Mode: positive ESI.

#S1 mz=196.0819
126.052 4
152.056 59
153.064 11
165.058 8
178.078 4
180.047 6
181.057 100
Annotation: Ion formula probably C7H10N5O2+. A better scan would help confirm this. Some main peaks are unassigned, so the spectrum may be mixed. Retention 183 s.

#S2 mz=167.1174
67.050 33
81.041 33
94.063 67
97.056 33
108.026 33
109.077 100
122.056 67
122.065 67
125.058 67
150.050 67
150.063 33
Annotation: The ion is C9H15N2O+. A better scan would help confirm this. Some main peaks are unassigned, so the spectrum may be mixed. The spectrum may be mixed. Retention 184 s.

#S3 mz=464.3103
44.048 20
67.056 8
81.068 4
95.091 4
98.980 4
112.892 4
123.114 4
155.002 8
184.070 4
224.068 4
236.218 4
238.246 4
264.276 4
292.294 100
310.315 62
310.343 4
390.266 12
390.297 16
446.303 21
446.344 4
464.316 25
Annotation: Ion formula probably C23H47NO6P+. A better scan would help confirm this. Retention 186 s.

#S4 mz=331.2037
55.054 16 C4H7+
67.055 10 C5H7+
69.072 10
70.066 10 C4H8N+
74.008 10
79.055 10 C6H7+
81.068 10 C6H9+
83.087 10
93.069 16 C7H9+
97.008 21
107.085 16 C8H11+
120.079 21
132.017 16
137.043 21 C8H9S+
149.140 16
208.170 16 C13H22NO+
210.184 100 C13H24NO+
227.151 16
251.141 26 C10H23N2O3S+ loss of C6H8
268.181 94
286.186 26
314.184 30
Annotation: The ion is C16H31N2O3S+. Likely class: Carboxylic acids and derivatives. A better scan would help confirm this. Estimated probability 0.94. Retention 183 s.

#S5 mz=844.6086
184.072 20
184.084 20
264.258 40
264.267 20 C18H34N+
264.283 20
502.465 20 C33H60NO2+
502.493 100 C34H64NO+
502.518 40
504.492 20
520.503 80
520.525 80
530.359 20
548.343 40 C27H50NO10+
548.373 20
606.371 20
841.968 20
Annotation: A weak lead: Hex2Cer 34:1;O2, C46H87NO13, [M+H-H2O]+. A better scan would help confirm this. Estimated probability 0.65. Retention 183 s.

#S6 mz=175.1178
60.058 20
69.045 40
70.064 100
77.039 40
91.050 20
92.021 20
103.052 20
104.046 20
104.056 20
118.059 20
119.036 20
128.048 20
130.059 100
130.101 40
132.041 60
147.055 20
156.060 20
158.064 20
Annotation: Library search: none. No formula scored well. Neutral losses: C2H7N to 130.059. Small ions: 70.064 C4H8N+, 69.045 C3H5N2+. Possible markers: 70.064 (proline immonium). The spectrum may be mixed. Retention 182 s.

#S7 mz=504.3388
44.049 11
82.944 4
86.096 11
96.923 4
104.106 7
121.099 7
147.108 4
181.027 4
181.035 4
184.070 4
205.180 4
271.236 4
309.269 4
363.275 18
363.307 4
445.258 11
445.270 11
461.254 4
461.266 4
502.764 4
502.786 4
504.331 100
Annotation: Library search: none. Ranked ion formulas (unconfirmed): C24H52NNaO6P+ (score 0.26, explains 72%). Small ions: 104.106 C5H14NO+, 86.096 C5H12N+, 44.049 C2H6N+. Possible markers: 104.106 (choline). Retention 186 s.

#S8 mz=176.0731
44.982 47
53.039 12 C4H5+
55.052 36
58.996 100 C2H3S+
61.038 12
68.049 24 C4H6N+
70.066 24 C4H8N+
71.070 12
72.081 74 C4H10N+
74.010 24
76.018 12
77.038 24 C6H5+ loss of CH9NO2S
79.055 12 C6H7+ loss of CH7NO2S
82.060 12
85.008 24
86.988 36
86.997 24
87.026 36 C4H7S+ loss of C3H7NO2
96.080 36 C6H10N+ loss of CH4O2S
105.000 24 C3H5O2S+ loss of C4H9N
130.062 24
131.066 36
Annotation: Ion formula probably C7H14NO2S+. A better scan would help confirm this. Estimated probability 0.76. Retention 185 s.

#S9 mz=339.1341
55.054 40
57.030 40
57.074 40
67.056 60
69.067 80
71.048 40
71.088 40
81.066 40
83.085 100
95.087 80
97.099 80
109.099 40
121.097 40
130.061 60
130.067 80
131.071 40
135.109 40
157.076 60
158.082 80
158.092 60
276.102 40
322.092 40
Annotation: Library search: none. No formula scored well. Small ions: 95.087 C7H11+, 83.085 C6H11+, 55.054 C4H7+. The spectrum may be mixed. Retention 186 s.

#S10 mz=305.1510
44.049 11 C2H6N+
56.050 32 C3H6N+
61.007 32
61.015 32
85.067 11
86.097 53 C5H12N+
98.058 43
104.050 100 C7H6N+
112.070 11
127.024 21
132.102 21 C6H14NO2+
146.053 11
146.063 21 C6H12NOS+
146.077 11
153.038 21
170.062 21 C8H12NOS+
209.094 11
Annotation: [M+H]+ of C13H24N2O4S; a weak lead is N-acetyl-methionyl-leucine, CSCCC(NC(C)=O)C(=O)NC(CC(C)C)C(=O)O or something close to it. Estimated probability 0.50. Retention 184 s.
Ranked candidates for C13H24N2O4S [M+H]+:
N-acetyl-methionyl-leucine, CSCCC(NC(C)=O)C(=O)NC(CC(C)C)C(=O)O 0.42
N-acetyl-methionyl-isoleucine, CCC(C)C(NC(=O)C(CCSC)NC(C)=O)C(=O)O 0.10
none of these 0.48

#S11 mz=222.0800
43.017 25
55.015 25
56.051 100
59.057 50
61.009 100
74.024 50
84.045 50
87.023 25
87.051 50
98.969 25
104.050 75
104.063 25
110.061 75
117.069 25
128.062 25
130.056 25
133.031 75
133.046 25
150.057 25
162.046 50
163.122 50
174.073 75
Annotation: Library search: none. No formula scored well. Small ions: 104.050 C7H6N+, 84.045 C4H6NO+, 74.024 C2H4NO2+, 43.017 C2H3O+. Possible markers: 84.045 (glutamate or glutamine fragment). Retention 185 s.

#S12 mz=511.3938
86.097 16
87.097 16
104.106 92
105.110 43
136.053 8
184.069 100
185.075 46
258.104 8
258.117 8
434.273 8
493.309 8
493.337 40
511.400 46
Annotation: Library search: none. No formula scored well. Small ions: 104.106 C5H14NO+, 86.097 C5H12N+. Possible markers: 104.106 (choline), 86.097 (leucine or isoleucine immonium). Retention 186 s.

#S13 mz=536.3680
60.080 4
104.103 67
166.056 4
184.065 100
185.082 4
186.085 4
223.066 4
258.126 4
280.177 4
281.053 11
326.967 4
353.298 4
385.266 14
385.285 11 C22H42O3P+
415.032 7
459.283 4
503.105 7
518.309 4
518.341 18
518.380 4
534.685 4
Annotation: The ion is C27H55NO7P+. Likely class: Glycerophospholipids. A better scan would help confirm this. Estimated probability 0.98. Retention 185 s.

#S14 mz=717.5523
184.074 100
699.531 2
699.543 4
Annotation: Ion formula probably C39H78N2O7P+. Retention 183 s.

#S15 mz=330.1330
70.061 5
91.047 10
91.059 10
107.047 5
119.043 5
119.054 5
120.079 100
121.060 5
136.076 21 C8H10NO+
137.056 10
147.035 5
165.042 5
166.084 5
166.104 5
226.959 5
238.107 5 C12H16NO4+ loss of C6H4O
242.085 5
330.128 5
Annotation: Likely formula C18H19NO5 ([M+H]+, ion C18H20NO5+). Estimated probability 0.80. Retention 184 s.

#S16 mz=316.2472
57.034 4 C3H5O+
58.063 4
60.080 8 C3H10N+
81.068 4 C6H9+
85.029 100 C4H5O2+
95.080 4
140.013 4
142.053 4
144.102 4 C7H14NO2+
155.150 8
173.160 4
203.016 4
213.013 4
214.048 4
243.050 4
256.109 4
257.167 8
280.274 4
Annotation: The ion is C17H34NO4+. A better scan would help confirm this. Estimated probability 0.98. Retention 186 s.

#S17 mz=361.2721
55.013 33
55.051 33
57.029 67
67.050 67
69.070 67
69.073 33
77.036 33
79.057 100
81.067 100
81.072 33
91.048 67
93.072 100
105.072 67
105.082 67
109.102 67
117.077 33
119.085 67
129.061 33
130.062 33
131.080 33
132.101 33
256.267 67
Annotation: Ion formula probably C21H38NaO3+. Another ion of the same compound would help confirm this. Some main peaks are unassigned, so the spectrum may be mixed. Retention 184 s.

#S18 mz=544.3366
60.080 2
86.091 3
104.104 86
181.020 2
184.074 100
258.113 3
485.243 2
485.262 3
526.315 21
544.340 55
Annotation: The ion is C26H52NNaO7P+. Another ion of the same compound would help confirm this. Retention 185 s.

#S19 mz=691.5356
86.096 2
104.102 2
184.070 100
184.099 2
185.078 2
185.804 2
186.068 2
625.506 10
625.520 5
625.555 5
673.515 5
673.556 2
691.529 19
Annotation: Ion formula probably C37H76N2O7P+. A better scan would help confirm this. Retention 184 s.

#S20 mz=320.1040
84.048 16
86.001 33
100.020 33 C4H6NS+
116.013 16
117.054 16 C5H9O3+
118.061 16 C3H8N3O2+
130.070 33
132.086 82
143.027 100 C5H7N2OS+
158.084 49
171.020 16
173.024 16
174.038 49 C10H8NS+
176.059 16
188.079 33
189.028 66 C9H5N2O3+
200.046 33 C10H6N3O2+
Annotation: Likely formula C15H17N3O3S ([M+H]+, ion C15H18N3O3S+). A better scan would help confirm this. Estimated probability 0.76. Retention 186 s.
Ranked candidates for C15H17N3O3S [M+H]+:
O=C(O)CNC(=O)C1CSC(Cc2c[nH]c3ccccc23)N1 (in silico) 0.16
none of these 0.84

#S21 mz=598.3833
104.106 59 C5H14NO+
184.074 100
262.047 19
266.075 9 C7H18NNaO6P+
266.098 9
288.060 9
344.068 9
362.087 19
362.106 9
364.707 9
366.723 9
580.341 9
580.362 19
580.385 19
Annotation: Ion formula probably C30H58NNaO7P+. Another ion of the same compound would help confirm this. Estimated probability 0.79. Retention 182 s.

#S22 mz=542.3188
104.107 66 C5H14NO+
184.074 100
184.105 3
258.110 5
299.111 3
312.118 3
339.283 5
445.252 3
504.341 15
504.366 11
520.718 3
522.351 83
524.280 3
524.315 8 C28H47NO6P+ loss of H2O
524.322 3
542.315 20
Annotation: Probably LPC 20:5, C28H48NO7P, as [M+H]+. A better scan would help confirm this. Estimated probability 0.76. Retention 186 s.

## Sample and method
Sample origin: Homo sapiens
Instrument: ABI Sciex 6600 TripleTOF
Study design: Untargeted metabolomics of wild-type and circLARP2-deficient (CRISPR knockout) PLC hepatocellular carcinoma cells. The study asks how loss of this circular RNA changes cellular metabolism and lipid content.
Genotype: wild type
Strain: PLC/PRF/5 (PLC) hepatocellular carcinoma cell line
Material: Cultured cells
Sample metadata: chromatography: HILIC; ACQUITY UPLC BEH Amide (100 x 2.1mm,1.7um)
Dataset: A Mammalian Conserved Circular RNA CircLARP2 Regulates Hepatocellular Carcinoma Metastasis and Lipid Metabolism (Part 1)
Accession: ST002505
